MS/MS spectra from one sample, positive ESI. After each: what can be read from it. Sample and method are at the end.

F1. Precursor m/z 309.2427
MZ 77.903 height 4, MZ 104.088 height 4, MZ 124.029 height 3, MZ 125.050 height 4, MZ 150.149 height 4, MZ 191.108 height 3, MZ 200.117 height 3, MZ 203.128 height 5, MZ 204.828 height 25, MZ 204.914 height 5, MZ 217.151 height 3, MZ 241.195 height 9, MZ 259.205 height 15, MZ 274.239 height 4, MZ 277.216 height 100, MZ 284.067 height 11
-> Mass differences fit CH4O to 277.216. Tentative formulas, best first: C19H33O3+, score 0.59. Assuming C19H33O3+: peaks explained: 277.216 C18H29O2+, 259.205 C18H27O+, 241.195 C18H25+. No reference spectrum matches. It comes off at 1246 s.

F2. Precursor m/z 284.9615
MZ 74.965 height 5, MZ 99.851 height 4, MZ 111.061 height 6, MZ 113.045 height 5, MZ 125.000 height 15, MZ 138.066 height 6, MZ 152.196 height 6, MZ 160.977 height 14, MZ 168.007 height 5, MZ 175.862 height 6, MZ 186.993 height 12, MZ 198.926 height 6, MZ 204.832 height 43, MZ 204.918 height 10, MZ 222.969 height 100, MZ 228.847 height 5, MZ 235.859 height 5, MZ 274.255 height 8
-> Ion formula C6H13Cl3O4P+; adduct and structure open. This scan alone may not settle the call. It comes off at 1115 s.

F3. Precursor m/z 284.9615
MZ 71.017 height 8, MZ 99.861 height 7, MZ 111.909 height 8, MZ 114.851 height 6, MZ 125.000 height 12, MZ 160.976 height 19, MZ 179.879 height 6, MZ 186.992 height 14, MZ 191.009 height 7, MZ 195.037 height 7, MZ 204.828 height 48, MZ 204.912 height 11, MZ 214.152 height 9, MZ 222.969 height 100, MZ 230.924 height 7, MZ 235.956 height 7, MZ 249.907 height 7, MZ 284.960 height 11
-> [M+H]+ of C6H12Cl3O4P, probably Tris(2-chloroethyl) phosphate, O=P(OCCCl)(OCCCl)OCCCl. This scan alone may not settle the call. Estimated probability 0.87. It comes off at 1290 s.
Structure candidates for C6H12Cl3O4P [M+H]+, most likely first: Tris(2-chloroethyl) phosphate, O=P(OCCCl)(OCCCl)OCCCl: 0.87; other: 0.13

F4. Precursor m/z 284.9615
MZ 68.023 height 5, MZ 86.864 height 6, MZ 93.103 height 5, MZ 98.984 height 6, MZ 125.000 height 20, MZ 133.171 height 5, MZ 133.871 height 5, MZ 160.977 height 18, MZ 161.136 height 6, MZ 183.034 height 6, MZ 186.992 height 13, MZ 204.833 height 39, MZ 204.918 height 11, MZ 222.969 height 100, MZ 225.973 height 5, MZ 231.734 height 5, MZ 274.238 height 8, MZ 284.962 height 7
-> [M+H]+ of C6H12Cl3O4P, probably Tris(2-chloroethyl) phosphate, O=P(OCCCl)(OCCCl)OCCCl. This scan alone may not settle the call. Estimated probability 0.87. It comes off at 1129 s.
Structure candidates for C6H12Cl3O4P [M+H]+, most likely first: Tris(2-chloroethyl) phosphate, O=P(OCCCl)(OCCCl)OCCCl: 0.87; other: 0.13

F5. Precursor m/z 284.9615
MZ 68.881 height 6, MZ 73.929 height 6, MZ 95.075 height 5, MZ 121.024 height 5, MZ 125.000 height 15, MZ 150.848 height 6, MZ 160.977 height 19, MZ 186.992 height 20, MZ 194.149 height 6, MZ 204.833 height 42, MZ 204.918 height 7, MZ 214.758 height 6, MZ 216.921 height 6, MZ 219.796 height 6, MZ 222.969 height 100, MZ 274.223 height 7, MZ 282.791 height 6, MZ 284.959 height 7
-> [M+H]+ of C6H12Cl3O4P, probably Tris(2-chloroethyl) phosphate, O=P(OCCCl)(OCCCl)OCCCl. This scan alone may not settle the call. Estimated probability 0.89. It comes off at 1085 s.
Structure candidates for C6H12Cl3O4P [M+H]+, most likely first: Tris(2-chloroethyl) phosphate, O=P(OCCCl)(OCCCl)OCCCl: 0.89; other: 0.11

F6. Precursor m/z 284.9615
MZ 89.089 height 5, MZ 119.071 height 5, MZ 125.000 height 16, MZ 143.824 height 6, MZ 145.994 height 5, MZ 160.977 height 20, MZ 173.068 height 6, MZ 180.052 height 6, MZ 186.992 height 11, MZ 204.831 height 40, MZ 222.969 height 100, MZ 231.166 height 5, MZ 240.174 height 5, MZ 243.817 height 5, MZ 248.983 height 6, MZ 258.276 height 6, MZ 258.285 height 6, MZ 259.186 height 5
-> [M+H]+ of C6H12Cl3O4P, probably Tris(2-chloroethyl) phosphate, O=P(OCCCl)(OCCCl)OCCCl. This scan alone may not settle the call. Estimated probability 0.84. It comes off at 1143 s.
Structure candidates for C6H12Cl3O4P [M+H]+, most likely first: Tris(2-chloroethyl) phosphate, O=P(OCCCl)(OCCCl)OCCCl: 0.84; other: 0.16

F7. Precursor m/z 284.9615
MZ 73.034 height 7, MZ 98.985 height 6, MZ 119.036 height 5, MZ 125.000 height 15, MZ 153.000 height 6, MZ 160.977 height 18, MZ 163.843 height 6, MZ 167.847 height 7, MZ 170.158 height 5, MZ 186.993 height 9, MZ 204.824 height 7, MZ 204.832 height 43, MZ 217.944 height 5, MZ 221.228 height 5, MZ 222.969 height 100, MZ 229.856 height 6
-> Ion formula C6H13Cl3O4P+; adduct and structure open. This scan alone may not settle the call. It comes off at 1182 s.

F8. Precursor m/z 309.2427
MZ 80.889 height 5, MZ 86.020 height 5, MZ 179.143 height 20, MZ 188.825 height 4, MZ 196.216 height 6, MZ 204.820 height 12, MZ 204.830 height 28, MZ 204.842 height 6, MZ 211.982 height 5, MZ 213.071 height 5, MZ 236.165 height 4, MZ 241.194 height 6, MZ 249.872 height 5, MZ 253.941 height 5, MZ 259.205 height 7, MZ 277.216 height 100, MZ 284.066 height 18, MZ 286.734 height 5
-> Mass differences fit CH4O to 277.216. Tentative formulas, best first: C19H33O3+, score 0.34. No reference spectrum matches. It comes off at 1231 s.

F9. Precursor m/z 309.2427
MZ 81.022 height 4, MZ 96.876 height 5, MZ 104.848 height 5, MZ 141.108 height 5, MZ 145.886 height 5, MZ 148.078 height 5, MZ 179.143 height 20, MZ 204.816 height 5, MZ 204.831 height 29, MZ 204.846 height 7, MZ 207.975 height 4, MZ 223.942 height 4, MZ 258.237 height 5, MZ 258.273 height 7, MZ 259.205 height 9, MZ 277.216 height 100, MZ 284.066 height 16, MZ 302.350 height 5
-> Mass differences fit CH4O to 277.216. Tentative formulas, best first: C19H33O3+, score 0.26. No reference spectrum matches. It comes off at 1223 s.

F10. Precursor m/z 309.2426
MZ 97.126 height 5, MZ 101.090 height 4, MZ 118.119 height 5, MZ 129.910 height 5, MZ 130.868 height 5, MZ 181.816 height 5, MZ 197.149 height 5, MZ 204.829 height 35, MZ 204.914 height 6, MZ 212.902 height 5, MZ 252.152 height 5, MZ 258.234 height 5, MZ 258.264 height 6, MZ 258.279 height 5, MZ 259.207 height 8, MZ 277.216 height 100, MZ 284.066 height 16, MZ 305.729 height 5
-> Best ion formula, uncertain: C19H33O3+. Estimated probability 0.68. It comes off at 1204 s.
Assigned peaks: 277.216: C18H29O2+

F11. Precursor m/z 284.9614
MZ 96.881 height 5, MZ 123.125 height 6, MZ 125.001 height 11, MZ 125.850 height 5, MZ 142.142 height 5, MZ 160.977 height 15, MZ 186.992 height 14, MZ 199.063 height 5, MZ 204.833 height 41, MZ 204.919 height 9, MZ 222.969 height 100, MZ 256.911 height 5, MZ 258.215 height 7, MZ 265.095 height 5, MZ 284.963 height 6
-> Ion formula C6H13Cl3O4P+; adduct and structure open. This scan alone may not settle the call. It comes off at 1134 s.

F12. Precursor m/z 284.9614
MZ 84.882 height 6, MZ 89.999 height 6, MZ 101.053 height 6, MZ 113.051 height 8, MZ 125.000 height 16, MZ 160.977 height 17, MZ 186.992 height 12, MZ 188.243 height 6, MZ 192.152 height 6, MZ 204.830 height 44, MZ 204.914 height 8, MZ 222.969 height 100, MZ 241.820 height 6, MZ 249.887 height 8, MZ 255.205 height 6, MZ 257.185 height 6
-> [M+H]+ of C6H12Cl3O4P, probably Tris(2-chloroethyl) phosphate, O=P(OCCCl)(OCCCl)OCCCl. This scan alone may not settle the call. Estimated probability 0.89. It comes off at 1274 s.
Structure candidates for C6H12Cl3O4P [M+H]+, most likely first: Tris(2-chloroethyl) phosphate, O=P(OCCCl)(OCCCl)OCCCl: 0.89; other: 0.11

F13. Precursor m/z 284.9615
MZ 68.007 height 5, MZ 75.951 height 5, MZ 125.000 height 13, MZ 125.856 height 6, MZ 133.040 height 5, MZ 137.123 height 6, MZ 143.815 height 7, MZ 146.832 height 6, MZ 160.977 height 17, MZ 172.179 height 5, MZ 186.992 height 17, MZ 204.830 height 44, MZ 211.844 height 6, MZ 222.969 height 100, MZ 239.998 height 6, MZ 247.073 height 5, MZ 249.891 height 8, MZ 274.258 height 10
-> [M+H]+ of C6H12Cl3O4P, probably Tris(2-chloroethyl) phosphate, O=P(OCCCl)(OCCCl)OCCCl. This scan alone may not settle the call. Estimated probability 0.89. It comes off at 1187 s.
Structure candidates for C6H12Cl3O4P [M+H]+, most likely first: Tris(2-chloroethyl) phosphate, O=P(OCCCl)(OCCCl)OCCCl: 0.89; other: 0.11

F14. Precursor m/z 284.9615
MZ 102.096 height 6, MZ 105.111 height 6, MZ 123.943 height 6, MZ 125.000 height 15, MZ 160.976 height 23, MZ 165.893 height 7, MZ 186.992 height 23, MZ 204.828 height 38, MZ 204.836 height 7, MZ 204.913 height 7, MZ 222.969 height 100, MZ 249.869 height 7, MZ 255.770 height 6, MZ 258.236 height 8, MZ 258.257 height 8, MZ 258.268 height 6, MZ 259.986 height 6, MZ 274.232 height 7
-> [M+H]+ of C6H12Cl3O4P, probably Tris(2-chloroethyl) phosphate, O=P(OCCCl)(OCCCl)OCCCl. This scan alone may not settle the call. Estimated probability 0.87. It comes off at 1107 s.
Structure candidates for C6H12Cl3O4P [M+H]+, most likely first: Tris(2-chloroethyl) phosphate, O=P(OCCCl)(OCCCl)OCCCl: 0.87; other: 0.13

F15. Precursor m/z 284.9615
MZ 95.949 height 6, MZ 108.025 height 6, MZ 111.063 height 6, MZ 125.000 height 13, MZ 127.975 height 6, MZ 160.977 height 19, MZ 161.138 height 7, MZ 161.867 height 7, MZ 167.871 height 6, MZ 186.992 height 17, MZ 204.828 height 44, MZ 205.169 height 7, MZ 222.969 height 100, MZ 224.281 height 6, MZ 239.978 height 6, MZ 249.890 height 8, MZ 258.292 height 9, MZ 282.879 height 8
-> [M+H]+ of C6H12Cl3O4P, probably Tris(2-chloroethyl) phosphate, O=P(OCCCl)(OCCCl)OCCCl. This scan alone may not settle the call. Estimated probability 0.87. It comes off at 1279 s.
Structure candidates for C6H12Cl3O4P [M+H]+, most likely first: Tris(2-chloroethyl) phosphate, O=P(OCCCl)(OCCCl)OCCCl: 0.87; other: 0.13

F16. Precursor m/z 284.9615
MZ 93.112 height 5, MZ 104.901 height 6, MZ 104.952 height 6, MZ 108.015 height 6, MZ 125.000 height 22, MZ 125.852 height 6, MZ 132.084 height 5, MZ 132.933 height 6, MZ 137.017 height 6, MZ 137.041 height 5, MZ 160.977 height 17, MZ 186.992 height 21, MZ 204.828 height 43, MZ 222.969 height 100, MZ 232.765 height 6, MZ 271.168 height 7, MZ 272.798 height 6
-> [M+H]+ of C6H12Cl3O4P, probably Tris(2-chloroethyl) phosphate, O=P(OCCCl)(OCCCl)OCCCl. This scan alone may not settle the call. Estimated probability 0.87. It comes off at 1101 s.
Structure candidates for C6H12Cl3O4P [M+H]+, most likely first: Tris(2-chloroethyl) phosphate, O=P(OCCCl)(OCCCl)OCCCl: 0.87; other: 0.13

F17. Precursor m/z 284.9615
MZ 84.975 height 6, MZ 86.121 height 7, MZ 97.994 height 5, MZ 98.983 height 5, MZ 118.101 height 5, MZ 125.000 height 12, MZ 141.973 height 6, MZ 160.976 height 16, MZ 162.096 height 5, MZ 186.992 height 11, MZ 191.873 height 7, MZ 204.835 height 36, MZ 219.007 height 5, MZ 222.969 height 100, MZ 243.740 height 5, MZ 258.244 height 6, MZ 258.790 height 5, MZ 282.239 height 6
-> [M+H]+ of C6H12Cl3O4P, probably Tris(2-chloroethyl) phosphate, O=P(OCCCl)(OCCCl)OCCCl. Class: Organic phosphoric acids and derivatives. This scan alone may not settle the call. Estimated probability 0.87. It comes off at 1079 s.
Structure candidates for C6H12Cl3O4P [M+H]+, most likely first: Tris(2-chloroethyl) phosphate, O=P(OCCCl)(OCCCl)OCCCl: 0.87; other: 0.13

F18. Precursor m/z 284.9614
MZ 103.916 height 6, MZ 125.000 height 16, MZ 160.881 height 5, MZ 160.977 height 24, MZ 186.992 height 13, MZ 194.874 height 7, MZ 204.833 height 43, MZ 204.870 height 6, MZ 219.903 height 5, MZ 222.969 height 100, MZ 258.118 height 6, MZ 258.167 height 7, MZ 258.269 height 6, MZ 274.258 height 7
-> [M+H]+ of C6H12Cl3O4P, probably Tris(2-chloroethyl) phosphate, O=P(OCCCl)(OCCCl)OCCCl. This scan alone may not settle the call. Estimated probability 0.78. It comes off at 1145 s.
Structure candidates for C6H12Cl3O4P [M+H]+, most likely first: Tris(2-chloroethyl) phosphate, O=P(OCCCl)(OCCCl)OCCCl: 0.78; other: 0.22

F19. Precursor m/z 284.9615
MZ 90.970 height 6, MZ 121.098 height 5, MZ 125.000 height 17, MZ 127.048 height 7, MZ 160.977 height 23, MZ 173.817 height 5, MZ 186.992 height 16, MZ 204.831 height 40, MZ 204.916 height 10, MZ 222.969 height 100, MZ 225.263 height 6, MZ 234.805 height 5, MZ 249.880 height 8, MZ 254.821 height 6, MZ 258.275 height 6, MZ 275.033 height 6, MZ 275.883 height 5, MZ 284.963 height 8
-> [M+H]+ of C6H12Cl3O4P, probably Tris(2-chloroethyl) phosphate, O=P(OCCCl)(OCCCl)OCCCl. This scan alone may not settle the call. Estimated probability 0.87. It comes off at 1082 s.
Structure candidates for C6H12Cl3O4P [M+H]+, most likely first: Tris(2-chloroethyl) phosphate, O=P(OCCCl)(OCCCl)OCCCl: 0.87; other: 0.13

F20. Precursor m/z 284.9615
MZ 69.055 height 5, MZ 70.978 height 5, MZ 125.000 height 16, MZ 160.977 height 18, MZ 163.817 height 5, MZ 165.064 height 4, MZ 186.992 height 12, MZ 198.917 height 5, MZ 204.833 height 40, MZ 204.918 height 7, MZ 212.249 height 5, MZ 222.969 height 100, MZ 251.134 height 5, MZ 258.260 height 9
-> [M+H]+ of C6H12Cl3O4P, probably Tris(2-chloroethyl) phosphate, O=P(OCCCl)(OCCCl)OCCCl. This scan alone may not settle the call. Estimated probability 0.84. It comes off at 1118 s.
Structure candidates for C6H12Cl3O4P [M+H]+, most likely first: Tris(2-chloroethyl) phosphate, O=P(OCCCl)(OCCCl)OCCCl: 0.84; other: 0.16

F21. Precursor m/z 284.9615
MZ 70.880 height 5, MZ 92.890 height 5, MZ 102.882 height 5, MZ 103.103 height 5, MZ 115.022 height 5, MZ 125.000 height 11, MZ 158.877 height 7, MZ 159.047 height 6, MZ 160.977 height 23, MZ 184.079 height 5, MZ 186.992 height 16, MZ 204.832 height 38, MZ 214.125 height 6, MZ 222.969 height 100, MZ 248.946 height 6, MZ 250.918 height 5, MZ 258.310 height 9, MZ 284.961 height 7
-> Ion formula C6H13Cl3O4P+; adduct and structure open. This scan alone may not settle the call. It comes off at 1093 s.

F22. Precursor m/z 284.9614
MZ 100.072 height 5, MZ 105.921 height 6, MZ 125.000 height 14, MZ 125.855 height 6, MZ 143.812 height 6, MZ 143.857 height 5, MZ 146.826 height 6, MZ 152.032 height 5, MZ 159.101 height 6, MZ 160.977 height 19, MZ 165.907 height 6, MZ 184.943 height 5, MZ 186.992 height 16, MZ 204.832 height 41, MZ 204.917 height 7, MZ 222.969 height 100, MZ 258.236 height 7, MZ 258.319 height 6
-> [M+H]+ of C6H12Cl3O4P, probably Tris(2-chloroethyl) phosphate, O=P(OCCCl)(OCCCl)OCCCl. Class: Organic phosphoric acids and derivatives. This scan alone may not settle the call. Estimated probability 0.87. It comes off at 1148 s.
Structure candidates for C6H12Cl3O4P [M+H]+, most likely first: Tris(2-chloroethyl) phosphate, O=P(OCCCl)(OCCCl)OCCCl: 0.87; other: 0.13

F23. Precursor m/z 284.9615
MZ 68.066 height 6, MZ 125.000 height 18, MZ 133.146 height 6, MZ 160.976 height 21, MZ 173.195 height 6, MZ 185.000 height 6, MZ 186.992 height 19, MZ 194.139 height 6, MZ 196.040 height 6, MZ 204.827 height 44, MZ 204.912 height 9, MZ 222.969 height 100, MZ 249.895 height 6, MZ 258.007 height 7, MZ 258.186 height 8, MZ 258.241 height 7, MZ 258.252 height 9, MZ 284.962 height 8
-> [M+H]+ of C6H12Cl3O4P, probably Tris(2-chloroethyl) phosphate, O=P(OCCCl)(OCCCl)OCCCl. This scan alone may not settle the call. Estimated probability 0.87. It comes off at 1276 s.
Structure candidates for C6H12Cl3O4P [M+H]+, most likely first: Tris(2-chloroethyl) phosphate, O=P(OCCCl)(OCCCl)OCCCl: 0.87; other: 0.13

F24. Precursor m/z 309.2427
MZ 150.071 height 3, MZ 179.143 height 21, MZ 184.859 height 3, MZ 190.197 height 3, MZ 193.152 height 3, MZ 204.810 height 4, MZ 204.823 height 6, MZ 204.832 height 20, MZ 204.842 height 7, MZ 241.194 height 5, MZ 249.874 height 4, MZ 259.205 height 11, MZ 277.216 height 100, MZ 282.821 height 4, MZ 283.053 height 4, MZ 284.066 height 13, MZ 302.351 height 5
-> Mass differences fit CH4O to 277.216. Tentative formulas, best first: C19H33O3+, score 0.51. Assuming C19H33O3+: assigned ions: 277.216 C18H29O2+, 259.205 C18H27O+, 179.143 C12H19O+. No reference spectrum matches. It comes off at 1228 s.

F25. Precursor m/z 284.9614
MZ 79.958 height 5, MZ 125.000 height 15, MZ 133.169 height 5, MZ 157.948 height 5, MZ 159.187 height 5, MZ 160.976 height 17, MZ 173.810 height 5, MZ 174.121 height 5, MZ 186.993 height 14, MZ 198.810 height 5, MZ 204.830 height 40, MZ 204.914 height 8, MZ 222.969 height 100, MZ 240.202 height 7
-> Likely Tris(2-chloroethyl) phosphate, O=P(OCCCl)(OCCCl)OCCCl or a close isomer (C6H12Cl3O4P, [M+H]+). Estimated probability 0.70. It comes off at 1126 s.
Structure candidates for C6H12Cl3O4P [M+H]+, most likely first: Tris(2-chloroethyl) phosphate, O=P(OCCCl)(OCCCl)OCCCl: 0.44; other: 0.56

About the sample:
Listed for the study as a whole: microalgae, Cladophora, Ascophyllum nodosum, Saccorhiza polyschides
Instrument: LTQ Orbitrap
Study design: Comparative untargeted metabolomics of ethyl acetate extracts from seven seaweeds and many microalgal strains from a culture collection, to explore chemical diversity across algal groups. A second analysis compares strains within genera, including four Dunaliella tertiolecta strains from different environments.
Material: microalgal culture extract
Extract: ethyl acetate
Strain: CCAP 909-3
Data set: Exploring the Chemical Space of Seaweeds and Microalgae Using Comparative Metabolomics
